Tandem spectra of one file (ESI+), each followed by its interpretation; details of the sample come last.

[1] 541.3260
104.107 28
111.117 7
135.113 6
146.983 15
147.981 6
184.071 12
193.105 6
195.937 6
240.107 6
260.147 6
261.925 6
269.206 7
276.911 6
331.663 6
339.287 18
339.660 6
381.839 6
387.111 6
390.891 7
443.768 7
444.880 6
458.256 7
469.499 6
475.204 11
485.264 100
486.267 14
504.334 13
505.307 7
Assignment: Neutral losses: C4H8 to 485.264. By mass alone: 111.117 C8H15+, 104.107 C5H14NO+. Possible markers: 104.107 (choline). No formula scored well. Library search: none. RT = 8.9 min

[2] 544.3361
104.106 23 C5H14NO+
146.981 23 C2H5NaO4P+
153.060 6
179.898 5
184.074 18
189.771 7
205.954 5
240.999 5
286.057 5
331.932 5
339.283 18
340.291 7
353.954 5
365.938 5
384.890 6
411.104 5
413.840 5
429.389 5
441.233 5 C21H39NaO6P+ (loss of C5H13NO)
480.016 5
483.246 7
483.519 5
485.262 100 C23H43NaO7P+ (loss of C3H9N)
486.270 24
487.257 9
489.793 5
542.323 5
544.337 19 C26H52NNaO7P+ precursor
Assignment: Tentative composition C26H52NNaO7P+. Likely class: Glycerophospholipids. Estimated probability 0.58. RT = 8.9 min

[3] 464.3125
95.082 4
98.096 3
98.984 3
109.099 4
136.033 3
136.056 4
137.116 3
142.026 3
155.012 6
162.914 3
173.018 5
227.959 4
252.927 3
278.839 3
284.957 4
290.279 3
292.300 100 C20H38N+ (loss of C3H9O6P)
293.303 37
303.884 3
310.308 31 C20H40NO+ (loss of C3H7O5P)
311.311 10
329.174 3
347.339 3
390.275 15 C20H41NO4P+ (loss of C3H6O2)
393.966 4
446.298 15
447.299 5
464.307 15 C23H47NO6P+ precursor
Assignment: A weak lead: LPE O-18:2, C23H46NO6P, [M+H]+. A better scan would help confirm this. Estimated probability 0.69. RT = 9.1 min

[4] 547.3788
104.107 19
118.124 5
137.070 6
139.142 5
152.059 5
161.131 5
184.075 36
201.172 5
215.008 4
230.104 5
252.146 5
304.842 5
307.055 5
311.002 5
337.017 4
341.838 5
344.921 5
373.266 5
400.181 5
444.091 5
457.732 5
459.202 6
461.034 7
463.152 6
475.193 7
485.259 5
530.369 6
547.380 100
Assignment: By mass alone: 104.107 C5H14NO+. Possible markers: 104.107 (choline). No formula scored well. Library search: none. RT = 9.1 min

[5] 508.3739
98.984 13 H4O4P+
104.107 30 C5H14NO+
107.968 11
124.996 21
128.986 11
167.071 11 C9H11O3+
184.074 100
186.082 11
187.112 11 C13H15O+
193.031 10
211.912 10
278.925 10
282.965 13
321.089 12
328.298 10 C23H38N+ (loss of C3H17O6P)
328.731 13
331.979 13
337.901 10
339.290 31 C21H39O3+ (loss of C5H16NO3P)
342.888 11
365.303 15 C23H41O3+ (loss of C3H14NO3P)
367.951 11
377.449 12
381.928 11
434.887 11
447.216 14
454.723 10
508.370 44 C26H55NO6P+ precursor
Assignment: Tentative composition C26H55NO6P+. Estimated probability 0.80. RT = 9.2 min

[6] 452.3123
98.984 11 H4O4P+
125.137 10
136.058 9
155.006 14
180.922 9
211.978 11
241.967 9
268.873 11
275.962 12
280.298 100 C19H38N+ (loss of C3H9O6P)
281.305 13
298.312 45
299.314 13
306.875 10
313.262 15
314.270 10 C18H36NO3+ (loss of C4H11O3P)
321.011 10
323.234 10 C16H36O4P+ (loss of C6H11NO2)
324.364 10
355.735 12
359.258 9
378.273 9 C19H41NO4P+ (loss of C3H6O2)
379.300 12
386.426 10
406.753 9
431.209 10
434.302 14 C22H45NO5P+ (loss of H2O)
452.310 19 C22H47NO6P+ precursor
Assignment: Tentative composition C22H47NO6P+. Estimated probability 0.77. RT = 9.2 min

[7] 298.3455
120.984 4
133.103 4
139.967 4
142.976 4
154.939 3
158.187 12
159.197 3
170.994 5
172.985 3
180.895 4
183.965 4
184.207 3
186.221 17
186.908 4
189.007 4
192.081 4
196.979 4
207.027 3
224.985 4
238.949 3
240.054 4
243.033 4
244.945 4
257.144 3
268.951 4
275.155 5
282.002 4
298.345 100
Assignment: Tentative composition C20H44N+. RT = 9.3 min

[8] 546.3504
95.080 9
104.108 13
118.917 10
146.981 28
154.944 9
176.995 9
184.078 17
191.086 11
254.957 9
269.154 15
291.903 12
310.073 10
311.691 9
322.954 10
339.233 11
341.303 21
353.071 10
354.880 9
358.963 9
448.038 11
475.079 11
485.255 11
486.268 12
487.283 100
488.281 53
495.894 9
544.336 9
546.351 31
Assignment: Ion formula C26H54NNaO7P+; adduct and structure open. RT = 9.4 min

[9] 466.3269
155.010 12 C3H8O5P+
166.021 8
173.022 10
184.014 8
198.052 10 C5H13NO5P+
201.997 9
212.941 8
241.067 9
290.975 9
292.301 11 C20H38N+ (loss of C3H11O6P)
294.315 100 C20H40N+ (loss of C3H9O6P)
295.316 37
312.322 27
313.328 19
335.283 9
338.166 9
339.898 9
340.978 9
345.950 9
368.857 9
375.973 10
392.292 12 C20H43NO4P+ (loss of C3H6O2)
398.002 9
417.097 8
431.970 9
448.316 11 C23H47NO5P+ (loss of H2O)
463.297 15
464.238 8
Assignment: A weak lead: LPE O-18:1, C23H48NO6P, [M+H]+. Estimated probability 0.58. RT = 9.6 min

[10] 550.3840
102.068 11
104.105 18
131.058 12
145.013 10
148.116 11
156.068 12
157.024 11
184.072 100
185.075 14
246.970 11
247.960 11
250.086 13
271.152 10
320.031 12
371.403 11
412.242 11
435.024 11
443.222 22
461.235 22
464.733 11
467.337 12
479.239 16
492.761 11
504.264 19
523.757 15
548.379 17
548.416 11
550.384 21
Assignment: A weak lead: LPC 20:1 or its isomer PC O-20:1, C28H56NO7P, [M+H]+. Much of the strong signal is not assigned to this ion. RT = 9.6 min

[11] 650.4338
100.035 6
131.070 6 C6H11O3+
177.827 6
184.073 100 C5H15NO4P+
186.077 10
249.111 7 C14H17O4+
319.988 6
367.959 7
388.448 6
398.018 6
404.352 7 C26H46NO2+
435.879 7
439.957 6
464.172 6
467.376 7
472.895 6
480.849 6
484.500 6
495.372 7
496.830 7
497.574 6
498.957 6
506.902 7
552.336 7
563.250 6
596.245 6
647.370 7
648.341 8
Assignment: C33H65NO9P+; most likely C33H64NO9P as [M+H]+. No structure assigned. A better scan would help confirm this. Estimated probability 0.71. RT = 10.0 min

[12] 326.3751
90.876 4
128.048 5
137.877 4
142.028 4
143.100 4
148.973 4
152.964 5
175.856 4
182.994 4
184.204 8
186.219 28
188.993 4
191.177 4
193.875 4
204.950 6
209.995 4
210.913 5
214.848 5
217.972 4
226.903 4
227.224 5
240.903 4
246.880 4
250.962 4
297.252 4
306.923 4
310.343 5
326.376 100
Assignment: Ion formula C22H48N+; adduct and structure open. A better scan would help confirm this. RT = 10.1 min

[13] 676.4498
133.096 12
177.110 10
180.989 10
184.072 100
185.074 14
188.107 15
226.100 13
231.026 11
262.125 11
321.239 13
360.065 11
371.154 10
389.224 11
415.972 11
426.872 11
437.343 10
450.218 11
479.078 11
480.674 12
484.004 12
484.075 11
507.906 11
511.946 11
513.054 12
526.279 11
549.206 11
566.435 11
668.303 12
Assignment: Tentative composition C35H67NO9P+. A better scan would help confirm this. RT = 10.1 min

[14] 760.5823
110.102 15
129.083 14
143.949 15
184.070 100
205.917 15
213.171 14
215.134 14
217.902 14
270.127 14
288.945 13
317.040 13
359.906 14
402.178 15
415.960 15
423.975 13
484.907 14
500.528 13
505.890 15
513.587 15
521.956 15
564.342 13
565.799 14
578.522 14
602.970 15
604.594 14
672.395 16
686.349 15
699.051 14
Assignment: Tentative composition C42H83NO8P+. Much of the strong signal is not assigned to this ion. RT = 10.3 min

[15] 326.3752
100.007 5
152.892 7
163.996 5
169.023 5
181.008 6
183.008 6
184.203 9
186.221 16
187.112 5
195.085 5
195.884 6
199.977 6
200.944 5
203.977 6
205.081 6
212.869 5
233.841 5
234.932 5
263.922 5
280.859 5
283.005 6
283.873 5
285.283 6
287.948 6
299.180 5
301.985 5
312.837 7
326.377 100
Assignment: Tentative composition C22H48N+. A better scan would help confirm this. RT = 10.7 min

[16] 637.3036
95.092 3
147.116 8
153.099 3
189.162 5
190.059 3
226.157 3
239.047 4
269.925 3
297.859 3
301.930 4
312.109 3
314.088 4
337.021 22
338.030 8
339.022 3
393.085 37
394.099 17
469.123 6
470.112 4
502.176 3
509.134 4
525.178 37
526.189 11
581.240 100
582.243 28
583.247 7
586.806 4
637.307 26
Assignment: Neutral losses: C4H8 to 581.240. No formula scored well. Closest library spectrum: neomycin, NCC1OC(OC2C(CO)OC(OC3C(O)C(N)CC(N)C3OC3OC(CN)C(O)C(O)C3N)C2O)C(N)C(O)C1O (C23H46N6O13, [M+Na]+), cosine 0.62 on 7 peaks; too weak to name it. RT = 11.7 min

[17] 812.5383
110.017 7
123.117 6 C9H15+
125.137 7
146.982 7
184.072 100 C5H15NO4P+
186.082 6
207.995 26
270.878 7
279.261 6
314.110 6
324.799 7
341.302 11 C21H41O3+
409.266 6
424.409 7
455.759 6
505.841 7
524.373 6
527.290 6
543.197 7
563.203 6
604.354 7 C30H55NO9P+
605.560 11 C43H73O+
627.521 14
629.548 13 C41H73O4+ (loss of C3H6NO6P)
630.551 15
642.035 7
743.170 6
812.527 8
Assignment: A weak lead: PS 38:4, C44H78NO10P, [M+H]+. Estimated probability 0.64. RT = 12.0 min

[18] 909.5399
112.954 12
129.056 15
141.166 11
147.113 14
184.070 17
185.122 11
189.116 13
195.066 11 C10H11O4+
197.128 12
220.134 12
283.017 100
284.021 13
304.998 21
309.208 12
341.301 15
353.198 13
370.939 11
447.099 11
482.220 11
537.257 11
609.408 11
627.519 11
629.508 15
638.780 13
649.518 28
748.534 12
782.574 11
909.541 48 C47H83NaO13P+ precursor
Assignment: A weak lead: PI 38:4, C47H83O13P, [M+Na]+. A better scan would help confirm this. Estimated probability 0.69. RT = 12.2 min

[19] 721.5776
157.102 10 C12H13+
184.072 100 C5H15NO4P+
185.073 8
250.895 8
280.916 9
303.062 10
313.091 9
339.285 8
375.696 8
416.000 8
423.925 8
459.091 10
465.356 8
476.281 8
507.829 10
515.523 9
527.266 8
531.942 9
534.695 8
547.174 10
563.358 8
565.358 9
579.530 13 C37H71O4+ (loss of C2H11N2O3P)
583.517 8
614.513 10
643.648 9
645.680 15
677.467 8
Assignment: A weak lead: PC O-31:1, C39H78NO7P, [M+NH4]+. A better scan would help confirm this. Estimated probability 0.52. RT = 12.2 min

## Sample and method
Organism: Homo sapiens
Mass spectrometer: maXis
Study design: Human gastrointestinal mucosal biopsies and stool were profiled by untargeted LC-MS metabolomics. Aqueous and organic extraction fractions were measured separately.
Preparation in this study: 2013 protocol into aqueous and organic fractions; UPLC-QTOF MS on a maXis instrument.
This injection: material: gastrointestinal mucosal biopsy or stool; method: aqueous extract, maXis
Data set: Human dataset
Keywords: Human, Gastrointestinal tract
